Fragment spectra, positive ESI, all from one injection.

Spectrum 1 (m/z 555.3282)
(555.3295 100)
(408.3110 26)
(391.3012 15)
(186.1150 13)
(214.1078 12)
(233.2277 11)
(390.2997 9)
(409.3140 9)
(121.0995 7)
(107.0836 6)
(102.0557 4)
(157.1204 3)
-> Composition C31H48NaO7+; not identified further. This ion alone may not settle the call. Retention 6.6 min.

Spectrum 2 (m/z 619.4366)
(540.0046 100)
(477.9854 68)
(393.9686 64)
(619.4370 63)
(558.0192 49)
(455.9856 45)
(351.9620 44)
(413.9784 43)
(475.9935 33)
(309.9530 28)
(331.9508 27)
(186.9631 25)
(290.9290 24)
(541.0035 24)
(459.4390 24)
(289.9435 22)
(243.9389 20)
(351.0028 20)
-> Tentative composition C31H64NaO10+. This ion alone may not settle the call. Some main peaks are unassigned, so the spectrum may be mixed. Retention 6.8 min.

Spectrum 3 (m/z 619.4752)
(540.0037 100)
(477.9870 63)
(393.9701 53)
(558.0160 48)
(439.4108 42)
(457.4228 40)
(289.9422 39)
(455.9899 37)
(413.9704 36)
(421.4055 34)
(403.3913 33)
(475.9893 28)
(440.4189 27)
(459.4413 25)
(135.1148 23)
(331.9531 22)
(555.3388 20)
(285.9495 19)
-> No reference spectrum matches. No formula scored well. Neutral losses: C6H10O5 to 457.4228, C6H12O6 to 439.4108. Retention 6.8 min.

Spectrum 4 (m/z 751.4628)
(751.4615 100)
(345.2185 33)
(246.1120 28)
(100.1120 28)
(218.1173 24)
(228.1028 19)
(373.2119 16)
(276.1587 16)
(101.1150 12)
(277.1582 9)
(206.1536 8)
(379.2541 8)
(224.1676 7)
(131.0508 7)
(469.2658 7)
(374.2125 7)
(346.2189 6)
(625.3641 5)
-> Ion C42H63N4O8+, likely [M+H]+ of C42H62N4O8; structure open. This ion alone may not settle the call. (p = 0.88). Retention 6.9 min.
Annotated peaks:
- 100.1120 C6H14N+
- 206.1536 C13H20NO+
- 218.1173 C13H16NO2+
- 228.1028 C14H14NO2+
- 246.1120 C14H16NO3+
- 276.1587 C16H22NO3+
- 277.1582 C20H21O+
- 345.2185 C20H29N2O3+
- 373.2119 C21H29N2O4+
- 379.2541 C16H35N4O6+
- 469.2658 C22H37N4O7+
- 625.3641 C39H49N2O5+ (loss of C3H14N2O3)
- 751.4615 precursor

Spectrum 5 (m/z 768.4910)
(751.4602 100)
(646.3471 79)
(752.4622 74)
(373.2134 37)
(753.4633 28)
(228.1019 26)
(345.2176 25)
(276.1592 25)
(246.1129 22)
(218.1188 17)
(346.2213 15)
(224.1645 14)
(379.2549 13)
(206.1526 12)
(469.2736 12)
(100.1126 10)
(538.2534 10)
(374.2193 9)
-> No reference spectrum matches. No formula scored well. Neutral losses: NH3 to 751.4602. Fragments with one fitting formula: 100.1126 C6H14N+. Retention 6.9 min.

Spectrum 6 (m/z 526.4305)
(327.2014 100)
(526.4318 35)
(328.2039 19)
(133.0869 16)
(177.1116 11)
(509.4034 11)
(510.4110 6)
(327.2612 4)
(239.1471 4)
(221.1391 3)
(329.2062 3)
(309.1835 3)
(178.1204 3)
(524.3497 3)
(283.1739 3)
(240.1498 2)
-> Ion C27H60NO8+, likely [M+NH4]+ of C27H56O8; structure open. (p = 0.78). Retention 7.1 min.
Ranked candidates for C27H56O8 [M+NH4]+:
- 0.07 CCCCCCCCCCCC(C)OCCOCCOCCOCCOCCOCCOCCO (in silico)
- 0.03 CCCCC(CCCC)(CCCC)OCCOCCOCCOCCOCCOCCOCCO
- 0.03 CCCCCCC(CCCCCC)OCCOCCOCCOCCOCCOCCOCCO (in silico)
- 0.03 CCCCCCCCCCC(CC)OCCOCCOCCOCCOCCOCCOCCO (in silico)
- 0.84 something else
Annotated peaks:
- 327.2014 C14H31O8+ (loss of C13H29N)
- 509.4034 C27H57O8+ (loss of NH3)
- 526.4318 precursor

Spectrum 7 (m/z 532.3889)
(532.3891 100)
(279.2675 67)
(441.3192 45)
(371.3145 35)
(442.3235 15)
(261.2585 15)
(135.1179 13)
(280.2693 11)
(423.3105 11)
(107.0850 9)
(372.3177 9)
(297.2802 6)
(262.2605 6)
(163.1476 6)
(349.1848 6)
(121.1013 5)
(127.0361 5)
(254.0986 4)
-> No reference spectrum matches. No formula scored well. Fragments with one fitting formula: 163.1476 C12H19+, 135.1179 C10H15+, 121.1013 C9H13+, 107.0850 C8H11+. Retention 7.1 min.

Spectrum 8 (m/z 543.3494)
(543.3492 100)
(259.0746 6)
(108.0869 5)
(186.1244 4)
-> Tentative composition C27H52NaO9+. This ion alone may not settle the call. Retention 7.2 min.

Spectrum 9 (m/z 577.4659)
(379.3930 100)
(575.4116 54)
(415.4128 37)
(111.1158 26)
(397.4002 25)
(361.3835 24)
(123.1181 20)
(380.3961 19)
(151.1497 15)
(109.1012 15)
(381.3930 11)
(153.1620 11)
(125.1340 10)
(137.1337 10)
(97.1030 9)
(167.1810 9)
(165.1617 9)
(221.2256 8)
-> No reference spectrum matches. No formula scored well. Neutral losses: C6H10O5 to 415.4128, C6H12O6 to 397.4002. Fragments with one fitting formula: 111.1158 C8H15+, 109.1012 C8H13+. Retention 7.2 min.

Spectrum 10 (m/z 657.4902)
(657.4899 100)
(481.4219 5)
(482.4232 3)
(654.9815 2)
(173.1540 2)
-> Ion C35H70NaO9+, likely [M+Na]+ of C35H70O9; structure open. This ion alone may not settle the call. (p = 0.80). Retention 7.3 min.
Annotated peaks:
- 173.1540 C10H21O2+
- 657.4899 precursor

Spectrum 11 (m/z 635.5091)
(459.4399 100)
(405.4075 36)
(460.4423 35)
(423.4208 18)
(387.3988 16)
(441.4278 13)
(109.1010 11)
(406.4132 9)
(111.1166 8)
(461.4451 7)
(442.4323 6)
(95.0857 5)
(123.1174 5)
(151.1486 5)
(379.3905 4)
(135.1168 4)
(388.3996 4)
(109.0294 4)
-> Ion C35H71O9+, likely [M+H]+ of C35H70O9; structure open. (p = 0.85). Retention 7.3 min.
Annotated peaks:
- 95.0857 C7H11+
- 109.1010 C8H13+
- 111.1166 C8H15+
- 123.1174 C9H15+
- 135.1168 C10H15+
- 151.1486 C11H19+
- 423.4208 C28H55O2+
- 441.4278 C28H57O3+ (loss of C7H14O6)
- 459.4399 C28H59O4+ (loss of C7H12O5)

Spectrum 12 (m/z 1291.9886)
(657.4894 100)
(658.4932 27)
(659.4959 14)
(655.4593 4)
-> Composition C70H140NaO18+; not identified further. This ion alone may not settle the call. Some main peaks are unassigned, so the spectrum may be mixed. Retention 7.3 min.

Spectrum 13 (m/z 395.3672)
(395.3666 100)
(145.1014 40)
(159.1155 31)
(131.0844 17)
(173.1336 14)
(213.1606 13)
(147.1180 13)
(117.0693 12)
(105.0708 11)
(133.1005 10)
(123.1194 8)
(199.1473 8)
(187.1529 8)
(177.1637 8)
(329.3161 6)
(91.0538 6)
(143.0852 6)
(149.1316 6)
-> Tentative composition C29H47+. Class: Steroids and steroid derivatives. (p = 0.88). Retention 7.4 min.
Ranked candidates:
- 0.19 Ikshusterol, CCC(CCC(C)C1CCC2C3C(O)C=C4CC(O)CCC4(C)C3CCC12C)C(C)C as [M+H-2H2O]+
- 0.04 Stigmast-4-ene-3,6-diol, CCC(CCC(C)C1CCC2C3CC(O)C4=CC(O)CCC4(C)C3CCC12C)C(C)C as [M+H-2H2O]+
- 0.04 CCC(CCC(C)C1CCC2C3C=CC4=CC=CCC4(C)C3CCC12C)C(C)C as [M+H]+
- 0.73 something else
Annotated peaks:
- 91.0538 C7H7+
- 105.0708 C8H9+
- 117.0693 C9H9+
- 131.0844 C10H11+
- 133.1005 C10H13+
- 143.0852 C11H11+
- 145.1014 C11H13+
- 149.1316 C11H17+
- 177.1637 C13H21+
- 199.1473 C15H19+ (loss of C14H28)
- 395.3666 precursor

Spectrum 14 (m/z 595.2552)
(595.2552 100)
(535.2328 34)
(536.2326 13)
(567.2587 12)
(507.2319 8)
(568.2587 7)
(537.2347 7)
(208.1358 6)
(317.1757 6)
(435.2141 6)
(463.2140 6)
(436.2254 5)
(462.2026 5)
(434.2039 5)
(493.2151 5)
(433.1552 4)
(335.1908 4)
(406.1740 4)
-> Tentative composition C34H35N4O6+. A better scan would help confirm this. (p = 0.78). Retention 7.4 min.
Ranked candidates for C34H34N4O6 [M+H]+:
- 0.07 C=CC1=C(C)C(=O)N2CCc3c([nH]c(C=c4[nH]c5c(c4CCC(=O)O)CCC4=C(CC)C(=O)N=C4C=5)c3CCC(=O)O)C=C12
- 0.05 C=C(O)c1c(C)c2[nH]c1=CC1=C(C)C(=C(C)O)C(=N1)C=C1N=C(C=C3N=C(C=2)C(C)=C3CCC(=O)O)C(CCC(=O)O)=C1C
- 0.88 something else
Annotated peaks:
- 406.1740 C23H24N3O4+ (loss of C11H11NO2)
- 433.1552 C28H21N2O3+ (loss of C6H14N2O3)
- 435.2141 C27H31O5+ (loss of C7H4N4O)
- 462.2026 C26H28N3O5+ (loss of C8H7NO)
- 463.2140 C29H27N4O2+ (loss of C5H8O4)
- 493.2151 C31H29N2O4+ (loss of C3H6N2O2)
- 535.2328 C32H31N4O4+ (loss of C2H4O2)
- 536.2326 C33H32N2O5+•
- 567.2587 C33H35N4O5+ (loss of CO)
- 595.2552 precursor

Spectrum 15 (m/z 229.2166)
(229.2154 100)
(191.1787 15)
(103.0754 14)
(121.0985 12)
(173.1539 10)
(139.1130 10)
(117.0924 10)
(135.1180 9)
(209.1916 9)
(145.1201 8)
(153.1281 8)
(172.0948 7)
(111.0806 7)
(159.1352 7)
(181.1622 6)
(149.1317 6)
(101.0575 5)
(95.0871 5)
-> Composition C14H29O2+; not identified further. A better scan would help confirm this. Retention 7.5 min.

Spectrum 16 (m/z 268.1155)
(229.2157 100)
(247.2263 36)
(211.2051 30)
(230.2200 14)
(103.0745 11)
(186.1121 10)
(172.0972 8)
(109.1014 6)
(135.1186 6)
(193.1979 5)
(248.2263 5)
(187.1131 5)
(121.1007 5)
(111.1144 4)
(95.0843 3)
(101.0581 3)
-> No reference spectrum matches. No formula scored well. Fragments with one fitting formula: 172.0972 C8H14NO3+, 109.1014 C8H13+. Retention 7.5 min.

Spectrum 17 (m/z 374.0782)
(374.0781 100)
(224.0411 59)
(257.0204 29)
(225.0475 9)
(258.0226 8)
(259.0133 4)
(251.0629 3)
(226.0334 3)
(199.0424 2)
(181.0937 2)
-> Ion C21H16N3S2+, likely [M+H]+ of C21H15N3S2; structure open. (p = 0.79). Retention 7.6 min.
Annotated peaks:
- 224.0411 C13H8N2S+•
- 225.0475 C13H9N2S+ (loss of C8H7NS)
- 251.0629 C15H11N2S+ (loss of C6H5NS)
- 257.0204 C13H9N2S2+ (loss of C8H7N)
- 374.0781 precursor

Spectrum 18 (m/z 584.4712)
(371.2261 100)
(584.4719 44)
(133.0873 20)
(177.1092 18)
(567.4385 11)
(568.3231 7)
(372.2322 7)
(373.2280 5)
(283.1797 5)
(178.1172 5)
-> Ion C30H66NO9+, likely [M+NH4]+ of C30H62O9; structure open. A better scan would help confirm this. (p = 0.76). Retention 7.6 min.
Ranked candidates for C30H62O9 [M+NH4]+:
- 0.31 CCCCCCCCCCCCCCOCCOCCOCCOCCOCCOCCOCCOCCO
- 0.03 CCCCCCCCCCCCC(C)OCCOCCOCCOCCOCCOCCOCCOCCO (in silico)
- 0.66 something else
Annotated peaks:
- 371.2261 C16H35O9+
- 584.4719 precursor

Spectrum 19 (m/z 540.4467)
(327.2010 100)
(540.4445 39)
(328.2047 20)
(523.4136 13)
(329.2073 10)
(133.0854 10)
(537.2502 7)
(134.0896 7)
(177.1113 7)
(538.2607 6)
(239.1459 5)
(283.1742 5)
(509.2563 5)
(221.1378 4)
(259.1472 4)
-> Ion C28H62NO8+, likely [M+NH4]+ of C28H58O8; structure open. A better scan would help confirm this. (p = 0.81). Retention 7.7 min.
Ranked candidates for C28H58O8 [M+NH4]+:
- 0.19 CCCCCCCCCCCCCCOCCOCCOCCOCCOCCOCCOCCO
- 0.04 CCCCCCCCCCCCC(C)OCCOCCOCCOCCOCCOCCOCCO (in silico)
- 0.77 something else
Annotated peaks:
- 283.1742 C12H27O7+
- 327.2010 C14H31O8+
- 540.4445 precursor

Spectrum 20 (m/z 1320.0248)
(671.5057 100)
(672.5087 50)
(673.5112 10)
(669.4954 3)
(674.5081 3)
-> Composition C72H144NaO18+; not identified further. This ion alone may not settle the call. Some main peaks are unassigned, so the spectrum may be mixed. Retention 7.7 min.

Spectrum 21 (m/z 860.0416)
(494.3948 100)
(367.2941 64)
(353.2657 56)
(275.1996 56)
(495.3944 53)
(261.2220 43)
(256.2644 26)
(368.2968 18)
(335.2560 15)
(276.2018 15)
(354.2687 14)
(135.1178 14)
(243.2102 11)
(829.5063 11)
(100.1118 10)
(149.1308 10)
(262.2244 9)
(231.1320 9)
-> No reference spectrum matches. No formula scored well. Fragments with one fitting formula: 135.1178 C10H15+, 100.1118 C6H14N+. Retention 7.8 min.

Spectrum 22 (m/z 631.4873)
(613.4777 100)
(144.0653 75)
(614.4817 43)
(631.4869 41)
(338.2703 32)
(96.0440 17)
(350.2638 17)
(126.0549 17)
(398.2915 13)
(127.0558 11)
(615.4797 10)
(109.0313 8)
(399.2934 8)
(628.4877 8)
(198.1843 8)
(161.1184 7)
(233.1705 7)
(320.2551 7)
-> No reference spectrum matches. No formula scored well. Neutral losses: H2O to 613.4777. Fragments with one fitting formula: 144.0653 C6H10NO3+. Retention 7.8 min.

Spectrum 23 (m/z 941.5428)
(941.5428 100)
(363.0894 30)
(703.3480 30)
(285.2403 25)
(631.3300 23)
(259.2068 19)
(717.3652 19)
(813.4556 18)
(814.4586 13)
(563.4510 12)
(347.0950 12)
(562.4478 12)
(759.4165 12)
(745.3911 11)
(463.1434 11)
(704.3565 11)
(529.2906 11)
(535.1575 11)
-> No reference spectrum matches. No formula scored well. Retention 8.0 min.

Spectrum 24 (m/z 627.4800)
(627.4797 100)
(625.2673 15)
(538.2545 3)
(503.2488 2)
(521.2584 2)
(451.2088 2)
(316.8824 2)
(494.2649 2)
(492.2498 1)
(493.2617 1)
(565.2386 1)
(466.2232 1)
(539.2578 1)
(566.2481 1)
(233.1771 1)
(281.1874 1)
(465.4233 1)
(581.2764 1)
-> Tentative composition C34H68NaO8+. This ion alone may not settle the call. Retention 8.3 min.

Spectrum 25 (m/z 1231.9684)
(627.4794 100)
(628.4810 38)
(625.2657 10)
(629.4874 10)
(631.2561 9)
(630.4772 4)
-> Tentative composition C68H136NaO16+. This ion alone may not settle the call. Some main peaks are unassigned, so the spectrum may be mixed. Retention 8.3 min.

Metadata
Source: Cyanobacteria
Acquired on: maXis
Project: Cyanobacteria Plate 32 33 34
